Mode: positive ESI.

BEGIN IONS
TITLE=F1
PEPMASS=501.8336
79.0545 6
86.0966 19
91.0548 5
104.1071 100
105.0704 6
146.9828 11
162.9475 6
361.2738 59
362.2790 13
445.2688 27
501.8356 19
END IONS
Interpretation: By mass alone: 105.0704 C8H9+, 104.1071 C5H14NO+, 91.0548 C7H7+, 86.0966 C5H12N+, 79.0545 C6H7+. No formula scored well. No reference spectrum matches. Retention 791 s.

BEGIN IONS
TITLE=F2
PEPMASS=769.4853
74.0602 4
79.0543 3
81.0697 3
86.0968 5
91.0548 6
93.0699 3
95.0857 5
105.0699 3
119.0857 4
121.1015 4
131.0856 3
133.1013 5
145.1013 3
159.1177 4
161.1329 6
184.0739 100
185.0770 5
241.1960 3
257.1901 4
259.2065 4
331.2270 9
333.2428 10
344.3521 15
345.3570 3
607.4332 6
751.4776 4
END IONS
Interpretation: By mass alone: 161.1329 C12H17+, 133.1013 C10H13+, 91.0548 C7H7+. No formula scored well. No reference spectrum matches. Retention 1013 s.

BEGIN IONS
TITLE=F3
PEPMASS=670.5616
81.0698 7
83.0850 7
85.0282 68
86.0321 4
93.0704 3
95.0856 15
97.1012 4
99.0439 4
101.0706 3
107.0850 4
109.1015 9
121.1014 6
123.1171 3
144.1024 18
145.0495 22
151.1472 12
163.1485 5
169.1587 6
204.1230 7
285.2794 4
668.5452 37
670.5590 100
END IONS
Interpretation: Assigned ions: 145.0495 C6H9O4+, 144.1024 C7H14NO2+, 95.0856 C7H11+, 85.0282 C4H5O2+. Tentative composition C39H76NO7+. Retention 1236 s.

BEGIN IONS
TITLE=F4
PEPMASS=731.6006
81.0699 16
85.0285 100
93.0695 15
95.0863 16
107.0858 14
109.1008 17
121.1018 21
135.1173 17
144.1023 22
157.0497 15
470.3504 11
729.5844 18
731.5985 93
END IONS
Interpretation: By mass alone: 144.1023 C7H14NO2+, 135.1173 C10H15+, 121.1018 C9H13+, 109.1008 C8H13+, 85.0285 C4H5O2+. No formula scored well. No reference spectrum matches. Retention 1263 s.

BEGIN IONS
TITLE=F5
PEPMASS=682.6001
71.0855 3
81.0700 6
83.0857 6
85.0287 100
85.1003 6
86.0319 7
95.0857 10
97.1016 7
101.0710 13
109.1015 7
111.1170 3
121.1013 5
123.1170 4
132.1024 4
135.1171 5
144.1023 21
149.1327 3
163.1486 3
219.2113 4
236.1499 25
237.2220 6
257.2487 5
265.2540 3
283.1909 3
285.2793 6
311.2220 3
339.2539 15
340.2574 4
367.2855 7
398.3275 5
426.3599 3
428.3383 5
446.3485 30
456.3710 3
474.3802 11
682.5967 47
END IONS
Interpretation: By mass alone: 144.1023 C7H14NO2+, 101.0710 C4H9N2O+, 97.1016 C7H13+, 95.0857 C7H11+, 85.0287 C4H5O2+. Tentative formulas, best first: C41H80NO6+, score 0.36. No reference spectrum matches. Retention 1416 s.

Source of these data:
Sample origin: Orbicella faveolata
Acquired on: impact II
Preparation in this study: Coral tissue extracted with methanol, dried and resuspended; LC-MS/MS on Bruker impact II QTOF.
Setting: ECA
Health: healthy (SCTLD absent)
Treatment: amoxicillin
Time: Winter
Material: coral tissue extract
Title: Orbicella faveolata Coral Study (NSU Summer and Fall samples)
